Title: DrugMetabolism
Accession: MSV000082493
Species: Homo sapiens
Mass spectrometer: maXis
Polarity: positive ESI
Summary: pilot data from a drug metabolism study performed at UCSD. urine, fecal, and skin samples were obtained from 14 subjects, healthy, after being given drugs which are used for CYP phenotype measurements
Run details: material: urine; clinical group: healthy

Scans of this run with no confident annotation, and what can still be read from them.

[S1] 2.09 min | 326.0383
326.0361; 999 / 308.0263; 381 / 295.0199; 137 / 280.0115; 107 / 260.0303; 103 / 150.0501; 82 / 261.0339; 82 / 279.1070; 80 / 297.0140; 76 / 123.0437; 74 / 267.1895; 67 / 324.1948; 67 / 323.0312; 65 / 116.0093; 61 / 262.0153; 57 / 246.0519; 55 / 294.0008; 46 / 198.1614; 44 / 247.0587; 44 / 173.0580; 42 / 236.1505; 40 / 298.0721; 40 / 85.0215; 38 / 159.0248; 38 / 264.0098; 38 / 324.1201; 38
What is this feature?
Precursor loses H2O to 308.0263. Best ion formula, uncertain: C11H12N5O3S2+. This scan alone may not settle the call.

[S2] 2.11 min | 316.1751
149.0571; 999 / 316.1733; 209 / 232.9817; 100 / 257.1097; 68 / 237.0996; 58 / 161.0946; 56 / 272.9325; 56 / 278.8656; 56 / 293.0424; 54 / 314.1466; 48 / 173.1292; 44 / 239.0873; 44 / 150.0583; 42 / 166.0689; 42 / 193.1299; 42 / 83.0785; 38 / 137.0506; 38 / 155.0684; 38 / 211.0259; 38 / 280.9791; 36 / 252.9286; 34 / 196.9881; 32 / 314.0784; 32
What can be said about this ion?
Best ion formula, uncertain: C15H26NO6+. This scan alone may not settle the call. Some main peaks are unassigned, so the spectrum may be mixed.

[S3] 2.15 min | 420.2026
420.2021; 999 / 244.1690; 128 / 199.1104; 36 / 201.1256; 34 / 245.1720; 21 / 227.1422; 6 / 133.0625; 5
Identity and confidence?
Precursor loses C6H8O6 to 244.1690. Fragment formulas: 244.1690 C16H22NO+, 227.1422 C16H19O+, 201.1256 C14H17O+, 199.1104 C14H15O+. Tentatively O=C(O)C1OC(Oc2ccc3c(c2)C24CCCCC2C(C3)NCC4)C(O)C(O)C1O or a related isomer (C22H29NO7, [M+H]+). Likely class: Morphinans. Confidence 0.68.
Possible structures for C22H29NO7 [M+H]+ (probability): 0.68 O=C(O)C1OC(Oc2ccc3c(c2)C24CCCCC2C(C3)NCC4)C(O)C(O)C1O | 0.04 O=C(O)C1OC(Oc2ccc3c(c2)C24CCNC(CC2)CC4CC3)C(O)C(O)C1O | 0.28 none of these

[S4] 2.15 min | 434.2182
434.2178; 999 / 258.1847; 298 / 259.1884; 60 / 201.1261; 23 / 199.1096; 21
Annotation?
Precursor loses C6H8O6 to 258.1847. Fragment formulas: 258.1847 C17H24NO+, 201.1261 C14H17O+, 199.1096 C14H15O+. Tentatively dextrorphan O-glucuronide, CN1CCC23CCCCC2C1Cc1ccc(OC2OC(C(=O)O)C(O)C(O)C2O)cc13 or a related isomer (C23H31NO7, [M+H]+). Likely class: Morphinans. Confidence 0.68.
Possible structures for C23H31NO7 [M+H]+ (probability): 0.68 dextrorphan O-glucuronide, CN1CCC23CCCCC2C1Cc1ccc(OC2OC(C(=O)O)C(O)C(O)C2O)cc13 | 0.03 C[N+]1(C2OC(C(=O)[O-])C(O)C(O)C2O)CCC23CCCCC2C1Cc1ccc(O)cc13 (in silico) | 0.29 none of these

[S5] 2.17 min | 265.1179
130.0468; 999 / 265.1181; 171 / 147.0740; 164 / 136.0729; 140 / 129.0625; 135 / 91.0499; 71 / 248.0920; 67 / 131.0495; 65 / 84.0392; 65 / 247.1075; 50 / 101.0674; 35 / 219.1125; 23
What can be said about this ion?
Main product ions: 248.0920 C13H14NO4+, 247.1075 C13H15N2O3+, 91.0499 C2H7N2O2+. Phenylacetylglutamine, NC(=O)CCC(NC(=O)Cc1ccccc1)C(=O)O; C13H16N2O4, [M+H]+. No standard was run. Some main peaks are unassigned, so the spectrum may be mixed.

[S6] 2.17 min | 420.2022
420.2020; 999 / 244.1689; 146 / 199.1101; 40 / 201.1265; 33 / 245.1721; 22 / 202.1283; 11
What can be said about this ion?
Precursor loses C6H8O6 to 244.1689. Fragment formulas: 244.1689 C16H22NO+, 199.1101 C14H15O+. Tentatively O=C(O)C1OC(Oc2ccc3c(c2)C24CCCCC2C(C3)NCC4)C(O)C(O)C1O or a related isomer (C22H29NO7, [M+H]+). Likely class: Morphinans. Confidence 0.68.
Possible structures for C22H29NO7 [M+H]+ (probability): 0.68 O=C(O)C1OC(Oc2ccc3c(c2)C24CCCCC2C(C3)NCC4)C(O)C(O)C1O | 0.04 O=C(O)C1OC(Oc2ccc3c(c2)C24CCNC(CC2)CC4CC3)C(O)C(O)C1O | 0.28 none of these

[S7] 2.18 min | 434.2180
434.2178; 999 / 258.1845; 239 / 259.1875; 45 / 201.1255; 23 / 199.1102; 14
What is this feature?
Precursor loses C6H8O6 to 258.1845. Fragment formulas: 258.1845 C17H24NO+, 201.1255 C14H17O+, 199.1102 C14H15O+. Tentatively dextrorphan O-glucuronide, CN1CCC23CCCCC2C1Cc1ccc(OC2OC(C(=O)O)C(O)C(O)C2O)cc13 or a related isomer (C23H31NO7, [M+H]+). Likely class: Morphinans. Confidence 0.68.
Possible structures for C23H31NO7 [M+H]+ (probability): 0.68 dextrorphan O-glucuronide, CN1CCC23CCCCC2C1Cc1ccc(OC2OC(C(=O)O)C(O)C(O)C2O)cc13 | 0.03 C[N+]1(C2OC(C(=O)[O-])C(O)C(O)C2O)CCC23CCCCC2C1Cc1ccc(O)cc13 (in silico) | 0.29 none of these

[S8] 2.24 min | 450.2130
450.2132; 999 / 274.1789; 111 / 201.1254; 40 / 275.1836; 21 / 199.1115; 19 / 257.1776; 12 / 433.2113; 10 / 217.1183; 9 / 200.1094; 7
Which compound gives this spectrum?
Precursor loses C6H8O6 to 274.1789. Peaks explained: 274.1789 C17H24NO2+, 201.1254 C14H17O+. Ion C23H32NO8+, likely [M+H]+ of C23H31NO8; structure open. Confidence 0.83.
Possible structures for C23H31NO8 [M+H]+ (probability): 0.11 C[N+]1([O-])CCC23CCCCC2C1Cc1ccc(OC2OC(C(=O)O)C(O)C(O)C2O)cc13 (in silico) | 0.11 CN1CCC23CCCCC2C1C(O)c1ccc(OC2OC(C(=O)O)C(O)C(O)C2O)cc13 | 0.78 none of these

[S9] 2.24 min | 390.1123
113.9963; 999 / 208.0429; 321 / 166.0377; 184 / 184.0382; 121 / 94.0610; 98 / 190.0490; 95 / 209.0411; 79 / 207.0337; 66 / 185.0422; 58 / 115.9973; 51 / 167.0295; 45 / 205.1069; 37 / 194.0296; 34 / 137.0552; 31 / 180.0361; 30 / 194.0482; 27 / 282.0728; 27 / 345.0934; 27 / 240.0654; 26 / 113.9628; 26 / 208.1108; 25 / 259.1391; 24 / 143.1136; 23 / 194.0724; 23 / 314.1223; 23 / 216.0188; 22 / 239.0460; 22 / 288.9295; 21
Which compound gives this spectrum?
Assigned ions: 208.0429 C10H10NO2S+, 190.0490 C10H8NO3+. Composition C18H20N3O5S+; not identified further. Some main peaks are unassigned, so the spectrum may be mixed.

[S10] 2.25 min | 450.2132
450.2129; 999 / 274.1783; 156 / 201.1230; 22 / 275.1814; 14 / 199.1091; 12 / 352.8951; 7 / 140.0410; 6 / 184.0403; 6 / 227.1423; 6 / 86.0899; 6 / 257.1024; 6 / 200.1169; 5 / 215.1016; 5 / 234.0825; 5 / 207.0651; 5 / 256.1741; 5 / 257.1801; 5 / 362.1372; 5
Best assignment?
Precursor loses C6H8O6 to 274.1783. Fragment formulas: 274.1783 C17H24NO2+, 199.1091 C14H15O+, 184.0403 C11H6NO2+. Ion C23H32NO8+, likely [M+H]+ of C23H31NO8; structure open. Confidence 0.81.
Possible structures for C23H31NO8 [M+H]+ (probability): 0.11 C[N+]1([O-])CCC23CCCCC2C1Cc1ccc(OC2OC(C(=O)O)C(O)C(O)C2O)cc13 (in silico) | 0.11 CN1CCC23CCCCC2C1C(O)c1ccc(OC2OC(C(=O)O)C(O)C(O)C2O)cc13 | 0.78 none of these

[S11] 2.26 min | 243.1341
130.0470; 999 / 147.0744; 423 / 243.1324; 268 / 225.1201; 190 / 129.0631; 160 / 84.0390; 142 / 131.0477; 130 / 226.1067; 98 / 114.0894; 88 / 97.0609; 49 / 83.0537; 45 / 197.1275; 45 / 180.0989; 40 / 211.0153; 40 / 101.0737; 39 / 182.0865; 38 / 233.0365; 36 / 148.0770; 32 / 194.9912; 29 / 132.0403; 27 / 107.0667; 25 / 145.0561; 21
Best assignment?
Main product ions: 226.1067 C11H16NO4+, 225.1201 C11H17N2O3+, 197.1275 C10H17N2O2+, 147.0744 C5H11N2O3+, 114.0894 C6H12NO+. Ion C11H19N2O4+, likely [M+H]+ of C11H18N2O4; structure open. Some main peaks are unassigned, so the spectrum may be mixed.

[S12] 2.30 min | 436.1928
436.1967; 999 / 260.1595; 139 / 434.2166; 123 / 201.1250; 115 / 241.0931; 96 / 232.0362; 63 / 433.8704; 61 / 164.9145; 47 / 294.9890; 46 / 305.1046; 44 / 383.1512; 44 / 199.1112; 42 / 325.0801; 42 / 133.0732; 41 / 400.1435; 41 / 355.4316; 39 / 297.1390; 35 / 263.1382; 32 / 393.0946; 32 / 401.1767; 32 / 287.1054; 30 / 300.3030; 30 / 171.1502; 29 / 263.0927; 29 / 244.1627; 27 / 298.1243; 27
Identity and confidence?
Precursor loses C6H8O6 to 260.1595. Fragments with one fitting formula: 171.1502 C9H19N2O+. Formula: undetermined. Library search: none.

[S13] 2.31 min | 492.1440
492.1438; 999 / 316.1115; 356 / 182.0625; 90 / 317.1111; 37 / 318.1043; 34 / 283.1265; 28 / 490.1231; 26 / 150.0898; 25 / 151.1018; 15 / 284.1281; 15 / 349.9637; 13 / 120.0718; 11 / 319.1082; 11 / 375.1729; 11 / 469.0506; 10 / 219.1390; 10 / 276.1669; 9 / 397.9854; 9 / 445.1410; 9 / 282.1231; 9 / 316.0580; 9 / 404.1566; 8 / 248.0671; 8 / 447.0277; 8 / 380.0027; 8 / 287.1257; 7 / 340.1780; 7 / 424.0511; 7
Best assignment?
Precursor loses C6H8O6 to 316.1115. Assigned ions: 182.0625 C9H12NOS+, 150.0898 C9H12NO+. Best ion formula, uncertain: C22H26N3O8S+. Confidence 0.70.
Possible structures for C22H25N3O8S [M+H]+ (probability): 0.17 COc1c(C)cnc(CSc2nc3ccc(OC4OC(C(=O)O)C(O)C(O)C4O)cc3[nH]2)c1C (in silico) | 0.83 none of these

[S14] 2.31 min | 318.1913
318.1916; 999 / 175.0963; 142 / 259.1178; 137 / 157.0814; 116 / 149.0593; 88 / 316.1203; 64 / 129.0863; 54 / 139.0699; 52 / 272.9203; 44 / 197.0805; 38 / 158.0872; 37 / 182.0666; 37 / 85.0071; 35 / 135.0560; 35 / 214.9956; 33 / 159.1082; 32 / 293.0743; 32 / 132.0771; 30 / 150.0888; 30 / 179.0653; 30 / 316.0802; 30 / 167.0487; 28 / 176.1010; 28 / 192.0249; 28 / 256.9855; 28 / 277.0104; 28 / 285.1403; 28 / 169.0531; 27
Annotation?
Precursor loses C3H9N to 259.1178. Best ion formula, uncertain: C15H28NO6+. This scan alone may not settle the call.

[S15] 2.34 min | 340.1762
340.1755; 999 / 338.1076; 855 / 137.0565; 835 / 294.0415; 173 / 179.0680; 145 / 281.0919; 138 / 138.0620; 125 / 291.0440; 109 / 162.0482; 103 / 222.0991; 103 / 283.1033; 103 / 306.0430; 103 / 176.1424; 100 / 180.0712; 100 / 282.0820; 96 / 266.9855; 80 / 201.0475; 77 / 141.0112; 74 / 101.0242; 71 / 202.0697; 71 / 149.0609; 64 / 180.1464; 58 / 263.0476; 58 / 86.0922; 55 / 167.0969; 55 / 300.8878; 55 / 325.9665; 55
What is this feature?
Best ion formula, uncertain: C17H26NO6+. This scan alone may not settle the call. Some main peaks are unassigned, so the spectrum may be mixed.

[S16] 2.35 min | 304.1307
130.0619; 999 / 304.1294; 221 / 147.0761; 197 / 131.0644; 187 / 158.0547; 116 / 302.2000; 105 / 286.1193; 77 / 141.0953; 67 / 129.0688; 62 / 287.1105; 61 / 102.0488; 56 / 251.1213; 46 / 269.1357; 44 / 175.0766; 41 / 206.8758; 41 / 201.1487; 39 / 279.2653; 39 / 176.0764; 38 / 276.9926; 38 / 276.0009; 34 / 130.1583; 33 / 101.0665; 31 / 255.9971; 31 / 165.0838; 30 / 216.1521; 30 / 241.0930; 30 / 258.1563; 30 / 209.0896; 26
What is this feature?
Fragment formulas: 286.1193 C15H16N3O3+, 158.0547 C5H8N3O3+, 147.0761 C5H11N2O3+, 129.0688 C10H9+. Tentatively indol-3-ylacetylglutamine, NC(=O)CCC(NC(=O)Cc1c[nH]c2ccccc12)C(=O)O (C15H17N3O4, [M+H]+). Likely class: Carboxylic acids and derivatives. Confidence 0.61.
Possible structures for C15H17N3O4 [M+H]+ (probability): 0.61 indol-3-ylacetylglutamine, NC(=O)CCC(NC(=O)Cc1c[nH]c2ccccc12)C(=O)O | 0.05 NC(=O)CCC(NC(=O)Cc1cc2ccccc2[nH]1)C(=O)O | 0.34 none of these

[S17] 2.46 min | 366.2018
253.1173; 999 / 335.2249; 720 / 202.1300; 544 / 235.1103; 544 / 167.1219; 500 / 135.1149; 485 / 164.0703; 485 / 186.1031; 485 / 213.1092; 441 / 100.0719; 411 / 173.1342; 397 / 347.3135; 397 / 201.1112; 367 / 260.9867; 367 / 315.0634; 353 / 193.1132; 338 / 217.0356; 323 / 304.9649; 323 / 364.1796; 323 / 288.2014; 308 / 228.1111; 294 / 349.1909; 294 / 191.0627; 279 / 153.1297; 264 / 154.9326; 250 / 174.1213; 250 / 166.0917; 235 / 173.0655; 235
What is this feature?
Composition C18H28N3O5+; not identified further. This scan alone may not settle the call.

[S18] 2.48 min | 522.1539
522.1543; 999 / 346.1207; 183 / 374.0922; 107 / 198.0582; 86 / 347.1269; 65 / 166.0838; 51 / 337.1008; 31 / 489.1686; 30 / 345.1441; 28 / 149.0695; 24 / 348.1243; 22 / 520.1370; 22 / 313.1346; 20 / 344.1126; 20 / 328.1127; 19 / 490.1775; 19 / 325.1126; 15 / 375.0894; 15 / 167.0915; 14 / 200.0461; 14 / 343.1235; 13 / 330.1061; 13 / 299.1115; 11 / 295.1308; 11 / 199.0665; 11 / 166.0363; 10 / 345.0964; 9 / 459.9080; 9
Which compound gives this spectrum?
Precursor loses C6H8O6 to 346.1207. Fragments: 490.1775 C23H28N3O9+, 166.0838 C9H12NO2+, 149.0695 C8H9N2O+. Best ion formula, uncertain: C23H28N3O9S+. Confidence 0.70.

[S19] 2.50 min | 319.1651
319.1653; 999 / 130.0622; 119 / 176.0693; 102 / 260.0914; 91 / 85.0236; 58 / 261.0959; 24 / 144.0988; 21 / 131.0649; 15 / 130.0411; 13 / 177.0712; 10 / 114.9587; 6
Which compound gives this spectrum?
Precursor loses C3H9N to 260.0914. Fragment formulas: 260.0914 C14H14NO4+, 176.0693 C10H10NO2+. Ion C17H23N2O4+, likely [M+H]+ of C17H22N2O4; structure open. Confidence 0.76.
Possible structures for C17H22N2O4 [M+H]+ (probability): 0.49 C[N+](C)(C)CC(CC(=O)[O-])OC(=O)Cc1c[nH]c2ccccc12 | 0.51 none of these
